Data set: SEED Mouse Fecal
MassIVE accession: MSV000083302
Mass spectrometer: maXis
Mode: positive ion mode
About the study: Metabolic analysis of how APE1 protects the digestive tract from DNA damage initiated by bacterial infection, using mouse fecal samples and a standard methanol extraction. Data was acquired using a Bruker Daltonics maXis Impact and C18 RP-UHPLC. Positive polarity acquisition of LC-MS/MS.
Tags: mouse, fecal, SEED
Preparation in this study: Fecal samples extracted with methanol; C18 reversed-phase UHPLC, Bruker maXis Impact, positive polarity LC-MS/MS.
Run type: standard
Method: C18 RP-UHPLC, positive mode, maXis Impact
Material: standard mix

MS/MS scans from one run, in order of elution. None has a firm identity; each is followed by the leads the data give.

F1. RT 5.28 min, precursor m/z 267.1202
strong (>30%): 184.1110 212.1064
medium (5-30%): 185.1138 123.0790 213.1106 119.0841 109.0992 109.0655 [C7H9O+] 196.1140 95.0869 [C7H11+] 157.0171
ID: Tentative composition C12H20NaO5+. The call may need more than this one scan. Confidence 0.65.

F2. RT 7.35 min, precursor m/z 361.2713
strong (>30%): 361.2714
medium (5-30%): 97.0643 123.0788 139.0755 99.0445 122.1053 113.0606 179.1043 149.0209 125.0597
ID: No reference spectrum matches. Ranked ion formulas (unconfirmed): C18H37N2O5+ (score 0.13, explains 91%).

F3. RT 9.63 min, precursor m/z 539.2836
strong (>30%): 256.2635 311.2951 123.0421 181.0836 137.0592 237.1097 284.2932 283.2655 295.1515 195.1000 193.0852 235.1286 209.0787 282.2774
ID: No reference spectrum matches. No confident formula.

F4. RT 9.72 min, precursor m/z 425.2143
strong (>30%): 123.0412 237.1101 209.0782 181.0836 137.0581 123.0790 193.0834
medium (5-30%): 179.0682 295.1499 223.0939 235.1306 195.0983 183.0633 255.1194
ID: Ion C20H34NaO8+, likely [M+Na]+ of C20H34O8; structure open. A better scan would help confirm this. Confidence 0.73.

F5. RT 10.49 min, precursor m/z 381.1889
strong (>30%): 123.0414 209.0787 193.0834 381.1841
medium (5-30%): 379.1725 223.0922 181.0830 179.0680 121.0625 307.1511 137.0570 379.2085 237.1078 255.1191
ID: Tentative composition C18H30NaO7+. A better scan would help confirm this. Confidence 0.74.

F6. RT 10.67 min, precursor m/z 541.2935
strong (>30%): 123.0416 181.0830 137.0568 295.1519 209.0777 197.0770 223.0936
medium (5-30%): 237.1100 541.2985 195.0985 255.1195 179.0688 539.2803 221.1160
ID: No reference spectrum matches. Ranked ion formulas (unconfirmed): C27H45N2O7S+ (score 0.15, explains 100%).

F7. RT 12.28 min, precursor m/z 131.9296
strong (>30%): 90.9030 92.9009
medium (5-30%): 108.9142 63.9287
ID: Likely inorganic or metal-containing ion. A better scan would help confirm this. Confidence 0.78.
